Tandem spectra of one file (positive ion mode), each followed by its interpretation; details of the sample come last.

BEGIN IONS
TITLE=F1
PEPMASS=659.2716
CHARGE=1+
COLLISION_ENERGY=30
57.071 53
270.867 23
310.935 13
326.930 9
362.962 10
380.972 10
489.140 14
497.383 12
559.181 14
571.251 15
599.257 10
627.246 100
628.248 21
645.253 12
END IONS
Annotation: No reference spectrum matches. Formula: undetermined. Eluted at 18.5 min.

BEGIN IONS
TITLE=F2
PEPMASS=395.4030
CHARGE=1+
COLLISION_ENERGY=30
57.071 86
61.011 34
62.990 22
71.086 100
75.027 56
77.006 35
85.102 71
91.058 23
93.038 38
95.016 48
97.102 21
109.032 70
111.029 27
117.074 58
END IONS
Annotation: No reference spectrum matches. Formula: undetermined. Low-mass fragments fit 97.102 C7H13+, 85.102 C6H13+. Eluted at 18.4 min.

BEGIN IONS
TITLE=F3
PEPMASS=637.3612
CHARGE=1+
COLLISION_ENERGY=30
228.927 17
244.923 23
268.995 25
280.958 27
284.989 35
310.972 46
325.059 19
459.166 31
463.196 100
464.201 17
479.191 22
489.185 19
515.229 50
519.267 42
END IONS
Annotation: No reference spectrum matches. Formula: undetermined. Eluted at 18.4 min.

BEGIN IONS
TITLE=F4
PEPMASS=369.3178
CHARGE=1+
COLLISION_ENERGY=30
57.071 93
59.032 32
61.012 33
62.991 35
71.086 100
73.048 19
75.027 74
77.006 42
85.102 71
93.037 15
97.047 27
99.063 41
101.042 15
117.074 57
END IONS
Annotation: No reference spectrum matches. Formula: undetermined. Low-mass fragments fit 85.102 C6H13+, 71.086 C5H11+. Eluted at 18.4 min.

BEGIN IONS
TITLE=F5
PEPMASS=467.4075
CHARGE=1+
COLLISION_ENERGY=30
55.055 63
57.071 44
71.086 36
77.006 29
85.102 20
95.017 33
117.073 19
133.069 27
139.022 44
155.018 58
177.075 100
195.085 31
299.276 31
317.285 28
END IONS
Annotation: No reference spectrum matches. Formula: undetermined. Low-mass fragments fit 85.102 C6H13+, 71.086 C5H11+. Eluted at 18.5 min.

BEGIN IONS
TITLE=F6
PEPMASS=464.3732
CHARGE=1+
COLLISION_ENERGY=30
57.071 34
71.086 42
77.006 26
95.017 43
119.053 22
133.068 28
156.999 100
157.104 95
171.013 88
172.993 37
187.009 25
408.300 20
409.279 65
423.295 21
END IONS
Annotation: Tentative composition C28H50NO4+. A better scan would help confirm this. Some main peaks are unassigned, so the spectrum may be mixed. Eluted at 18.4 min.

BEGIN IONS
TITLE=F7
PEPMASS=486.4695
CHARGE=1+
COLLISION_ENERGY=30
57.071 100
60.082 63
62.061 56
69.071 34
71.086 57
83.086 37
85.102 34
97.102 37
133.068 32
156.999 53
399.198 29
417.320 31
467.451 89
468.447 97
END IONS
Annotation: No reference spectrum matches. Formula: undetermined. Low-mass fragments fit 97.102 C7H13+, 85.102 C6H13+, 83.086 C6H11+, 71.086 C5H11+. Eluted at 18.4 min.

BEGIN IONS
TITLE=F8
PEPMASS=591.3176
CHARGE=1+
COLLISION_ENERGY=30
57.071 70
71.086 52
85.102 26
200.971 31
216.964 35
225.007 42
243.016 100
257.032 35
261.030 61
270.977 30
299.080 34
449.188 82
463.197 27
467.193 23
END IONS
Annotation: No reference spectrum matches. Formula: undetermined. Low-mass fragments fit 85.102 C6H13+. Eluted at 18.5 min.

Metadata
Organism: Homo sapiens
Acquired on: Agilent 6545 QTOF
Preparation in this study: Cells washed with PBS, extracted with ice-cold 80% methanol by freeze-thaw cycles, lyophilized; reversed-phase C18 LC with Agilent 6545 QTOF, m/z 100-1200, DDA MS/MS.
Material: breast cancer cells
Extract: 80% methanol
Strain: MDA-MB-231
Genotype: control (empty vector)
Sample: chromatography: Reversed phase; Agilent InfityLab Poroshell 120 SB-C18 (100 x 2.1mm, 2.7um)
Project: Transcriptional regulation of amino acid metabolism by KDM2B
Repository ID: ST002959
